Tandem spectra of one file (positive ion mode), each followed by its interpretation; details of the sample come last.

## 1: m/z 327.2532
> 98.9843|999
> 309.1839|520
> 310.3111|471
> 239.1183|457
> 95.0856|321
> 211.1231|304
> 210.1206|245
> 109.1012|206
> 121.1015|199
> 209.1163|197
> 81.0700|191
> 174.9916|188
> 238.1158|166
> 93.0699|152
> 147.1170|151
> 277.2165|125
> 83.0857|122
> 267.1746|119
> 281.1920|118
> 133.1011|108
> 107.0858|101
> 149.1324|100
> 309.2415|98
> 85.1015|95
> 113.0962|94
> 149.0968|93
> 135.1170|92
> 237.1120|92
Composition C19H35O4+; not identified further. This scan alone may not settle the call. Some main peaks are unassigned, so the spectrum may be mixed. RT 611 s.

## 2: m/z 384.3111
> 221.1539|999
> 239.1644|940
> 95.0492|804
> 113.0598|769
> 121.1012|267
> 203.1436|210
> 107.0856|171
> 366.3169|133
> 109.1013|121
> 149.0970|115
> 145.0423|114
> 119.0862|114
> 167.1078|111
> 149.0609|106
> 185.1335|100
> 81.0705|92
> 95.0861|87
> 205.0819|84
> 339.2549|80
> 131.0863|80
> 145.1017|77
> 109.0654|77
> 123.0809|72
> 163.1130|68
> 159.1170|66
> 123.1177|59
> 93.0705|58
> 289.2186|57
Ion formula probably C22H42NO4+. (p = 0.64). RT 614 s.
Annotated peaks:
- 81.0705 C6H9+
- 93.0705 C7H9+
- 95.0492 C6H7O+
- 95.0861 C7H11+
- 107.0856 C8H11+
- 109.0654 C7H9O+
- 109.1013 C8H13+
- 113.0598 C6H9O2+
- 119.0862 C9H11+
- 121.1012 C9H13+
- 123.0809 C8H11O+
- 123.1177 C9H15+
- 131.0863 C10H11+
- 145.1017 C11H13+
- 149.0609 C9H9O2+
- 149.0970 C10H13O+
- 159.1170 C12H15+
- 167.1078 C10H15O2+
- 185.1335 C14H17+
- 203.1436 C14H19O+
- 239.1644 C14H23O3+

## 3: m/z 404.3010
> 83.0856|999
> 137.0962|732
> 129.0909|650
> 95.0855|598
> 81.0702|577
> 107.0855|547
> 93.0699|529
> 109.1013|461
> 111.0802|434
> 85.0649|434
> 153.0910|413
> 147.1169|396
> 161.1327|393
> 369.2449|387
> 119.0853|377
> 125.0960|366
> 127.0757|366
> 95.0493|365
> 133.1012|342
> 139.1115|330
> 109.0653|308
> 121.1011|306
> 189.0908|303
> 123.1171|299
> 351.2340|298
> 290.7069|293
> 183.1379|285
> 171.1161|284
Ion formula probably C21H42NO6+. This scan alone may not settle the call. (p = 0.80). RT 613 s.
Annotated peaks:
- 81.0702 C6H9+
- 83.0856 C6H11+
- 85.0649 C5H9O+
- 93.0699 C7H9+
- 95.0493 C6H7O+
- 95.0855 C7H11+
- 107.0855 C8H11+
- 109.0653 C7H9O+
- 109.1013 C8H13+
- 111.0802 C7H11O+
- 119.0853 C9H11+
- 121.1011 C9H13+
- 123.1171 C9H15+
- 125.0960 C8H13O+
- 127.0757 C7H11O2+
- 129.0909 C7H13O2+
- 133.1012 C10H13+
- 137.0962 C9H13O+
- 139.1115 C9H15O+
- 147.1169 C11H15+
- 153.0910 C9H13O2+
- 161.1327 C12H17+
- 171.1161 C13H15+
- 183.1379 C11H19O2+
- 189.0908 C12H13O2+

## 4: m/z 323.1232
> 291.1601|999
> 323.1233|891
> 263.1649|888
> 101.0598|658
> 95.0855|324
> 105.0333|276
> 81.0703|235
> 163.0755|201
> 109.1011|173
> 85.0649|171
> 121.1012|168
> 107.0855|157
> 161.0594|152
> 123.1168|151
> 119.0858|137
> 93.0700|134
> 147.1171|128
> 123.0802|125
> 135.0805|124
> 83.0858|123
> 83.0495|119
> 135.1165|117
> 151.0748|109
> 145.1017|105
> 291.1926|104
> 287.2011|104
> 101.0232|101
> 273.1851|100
Small ions: 145.1017 C11H13+, 135.1165 C10H15+, 135.0805 C9H11O+, 123.1168 C9H15+, 123.0802 C8H11O+, 121.1012 C9H13+, 119.0858 C9H11+, 109.1011 C8H13+, 107.0855 C8H11+, 101.0598 C5H9O2+, 101.0232 C4H5O3+, 95.0855 C7H11+, 93.0700 C7H9+, 85.0649 C5H9O+, 83.0858 C6H11+, 83.0495 C5H7O+, 81.0703 C6H9+. No formula scored well. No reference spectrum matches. RT 614 s.

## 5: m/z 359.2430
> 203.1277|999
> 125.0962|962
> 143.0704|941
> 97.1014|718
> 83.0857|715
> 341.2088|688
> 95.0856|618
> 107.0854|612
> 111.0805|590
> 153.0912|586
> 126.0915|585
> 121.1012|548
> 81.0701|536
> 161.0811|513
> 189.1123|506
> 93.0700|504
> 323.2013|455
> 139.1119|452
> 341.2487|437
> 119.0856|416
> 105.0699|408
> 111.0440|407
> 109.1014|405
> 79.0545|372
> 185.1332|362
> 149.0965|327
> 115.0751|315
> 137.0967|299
C19H35O6+; most likely C19H34O6 as [M+H]+. No structure assigned. (p = 0.82). RT 614 s.
Annotated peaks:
- 79.0545 C6H7+
- 81.0701 C6H9+
- 83.0857 C6H11+
- 93.0700 C7H9+
- 95.0856 C7H11+
- 97.1014 C7H13+
- 105.0699 C8H9+
- 107.0854 C8H11+
- 109.1014 C8H13+
- 111.0440 C6H7O2+
- 111.0805 C7H11O+
- 115.0751 C6H11O2+
- 119.0856 C9H11+
- 121.1012 C9H13+
- 125.0962 C8H13O+
- 137.0967 C9H13O+
- 139.1119 C9H15O+
- 143.0704 C7H11O3+
- 149.0965 C10H13O+
- 153.0912 C9H13O2+
- 161.0811 C7H13O4+
- 185.1332 C14H17+
- 189.1123 C9H17O4+
- 203.1277 C10H19O4+

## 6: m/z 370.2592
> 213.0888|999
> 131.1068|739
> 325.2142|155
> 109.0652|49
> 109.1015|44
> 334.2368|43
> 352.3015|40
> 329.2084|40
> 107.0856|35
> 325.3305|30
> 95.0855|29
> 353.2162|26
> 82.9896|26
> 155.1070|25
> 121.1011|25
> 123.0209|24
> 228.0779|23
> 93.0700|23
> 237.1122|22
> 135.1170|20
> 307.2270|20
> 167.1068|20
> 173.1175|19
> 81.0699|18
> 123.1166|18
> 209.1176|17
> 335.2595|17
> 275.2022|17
Ion formula probably C20H36NO5+. This scan alone may not settle the call. RT 612 s.

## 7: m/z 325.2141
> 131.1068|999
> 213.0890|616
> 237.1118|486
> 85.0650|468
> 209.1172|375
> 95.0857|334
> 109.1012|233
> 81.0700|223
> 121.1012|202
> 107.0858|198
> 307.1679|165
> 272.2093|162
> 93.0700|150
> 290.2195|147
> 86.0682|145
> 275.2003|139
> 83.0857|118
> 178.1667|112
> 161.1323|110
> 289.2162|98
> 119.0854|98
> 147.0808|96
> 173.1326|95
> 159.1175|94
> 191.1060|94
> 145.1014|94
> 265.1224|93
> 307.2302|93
Ion formula probably C15H34O5P+. This scan alone may not settle the call. (p = 0.76). RT 615 s.
Annotated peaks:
- 81.0700 C6H9+
- 83.0857 C6H11+
- 85.0650 C5H9O+
- 93.0700 C7H9+
- 95.0857 C7H11+
- 107.0858 C8H11+
- 109.1012 C8H13+
- 119.0854 C9H11+
- 121.1012 C9H13+
- 131.1068 C7H15O2+
- 145.1014 C11H13+
- 147.0808 C10H11O+
- 159.1175 C12H15+
- 161.1323 C12H17+
- 173.1326 C13H17+
- 213.0890 C7H18O5P+

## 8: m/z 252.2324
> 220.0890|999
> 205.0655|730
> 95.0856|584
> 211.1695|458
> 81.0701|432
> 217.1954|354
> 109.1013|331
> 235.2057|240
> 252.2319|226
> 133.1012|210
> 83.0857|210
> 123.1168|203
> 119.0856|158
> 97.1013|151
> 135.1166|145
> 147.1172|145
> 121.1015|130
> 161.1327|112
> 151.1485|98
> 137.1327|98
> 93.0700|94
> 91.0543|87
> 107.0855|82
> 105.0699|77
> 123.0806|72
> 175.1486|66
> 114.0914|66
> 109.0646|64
Composition C16H30NO+; not identified further. (p = 1.00). RT 612 s.
Annotated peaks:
- 81.0701 C6H9+
- 83.0857 C6H11+
- 91.0543 C7H7+
- 93.0700 C7H9+
- 95.0856 C7H11+
- 97.1013 C7H13+
- 105.0699 C8H9+
- 107.0855 C8H11+
- 109.0646 C7H9O+
- 109.1013 C8H13+
- 114.0914 C6H12NO+
- 119.0856 C9H11+
- 121.1015 C9H13+
- 123.0806 C8H11O+
- 123.1168 C9H15+
- 133.1012 C10H13+
- 135.1166 C10H15+
- 137.1327 C10H17+
- 151.1485 C11H19+
- 175.1486 C13H19+ (C3H11NO lost)
- 217.1954 C16H25+ (H2O + NH3 lost)
- 235.2057 C16H27O+ (NH3 lost)
- 252.2319 C16H30NO+ precursor

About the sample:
Source given for the study: environmental samples
Instrument: Q Exactive
Sample: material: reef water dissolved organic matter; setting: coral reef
Title: Moorea2021 Diel PearlJam Recharge
Keywords: Coral reefs, DOM
